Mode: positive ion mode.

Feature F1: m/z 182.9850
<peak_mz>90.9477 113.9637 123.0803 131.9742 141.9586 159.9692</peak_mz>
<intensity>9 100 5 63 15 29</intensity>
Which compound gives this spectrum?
Likely inorganic or metal-containing ion. A better scan would help confirm this. Retention 0.5 min.

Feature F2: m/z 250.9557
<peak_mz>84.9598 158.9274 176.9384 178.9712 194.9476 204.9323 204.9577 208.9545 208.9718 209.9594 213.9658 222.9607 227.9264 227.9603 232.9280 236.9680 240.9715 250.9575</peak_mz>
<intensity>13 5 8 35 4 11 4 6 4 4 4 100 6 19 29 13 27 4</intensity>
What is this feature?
Likely inorganic or metal-containing ion. Retention 0.6 min.

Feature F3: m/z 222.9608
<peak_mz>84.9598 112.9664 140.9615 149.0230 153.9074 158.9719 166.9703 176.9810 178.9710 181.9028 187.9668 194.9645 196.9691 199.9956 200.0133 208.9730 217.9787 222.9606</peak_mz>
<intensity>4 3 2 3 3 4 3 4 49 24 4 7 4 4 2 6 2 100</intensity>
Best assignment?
Likely inorganic or metal-containing ion. Retention 0.6 min.

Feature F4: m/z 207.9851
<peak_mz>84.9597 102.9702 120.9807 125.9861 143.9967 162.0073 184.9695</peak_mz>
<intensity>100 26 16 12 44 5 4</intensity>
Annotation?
Likely inorganic or metal-containing ion. Retention 0.6 min.

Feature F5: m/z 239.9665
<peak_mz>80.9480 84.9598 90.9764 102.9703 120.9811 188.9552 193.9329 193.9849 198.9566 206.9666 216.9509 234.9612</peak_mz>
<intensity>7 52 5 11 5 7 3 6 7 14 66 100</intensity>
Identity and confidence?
Likely inorganic or metal-containing ion. Retention 0.6 min.

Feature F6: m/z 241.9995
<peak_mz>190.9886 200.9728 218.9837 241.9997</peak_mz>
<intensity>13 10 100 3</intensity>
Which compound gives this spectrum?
Likely inorganic or metal-containing ion. Retention 0.6 min.

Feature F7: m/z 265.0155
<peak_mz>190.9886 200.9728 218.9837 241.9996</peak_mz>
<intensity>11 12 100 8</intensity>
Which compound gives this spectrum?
Likely metal adduct ion. Retention 0.6 min.

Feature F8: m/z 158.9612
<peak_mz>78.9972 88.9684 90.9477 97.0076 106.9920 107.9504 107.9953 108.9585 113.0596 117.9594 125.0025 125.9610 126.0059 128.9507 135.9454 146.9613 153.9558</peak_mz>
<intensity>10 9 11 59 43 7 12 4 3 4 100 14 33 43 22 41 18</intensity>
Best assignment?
Reads as iron adduct ion (FeC3H5NO3+). A better scan would help confirm this. Retention 0.5 min.

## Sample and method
Source given for the study: environmental samples
MS platform: Q Exactive
Study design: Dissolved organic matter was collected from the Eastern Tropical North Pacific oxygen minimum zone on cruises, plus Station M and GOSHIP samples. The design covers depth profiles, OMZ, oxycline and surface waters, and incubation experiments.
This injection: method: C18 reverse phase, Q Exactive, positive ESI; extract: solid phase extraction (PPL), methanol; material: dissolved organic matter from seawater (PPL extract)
Study: Lab ETNP 2017 and 2018
Repository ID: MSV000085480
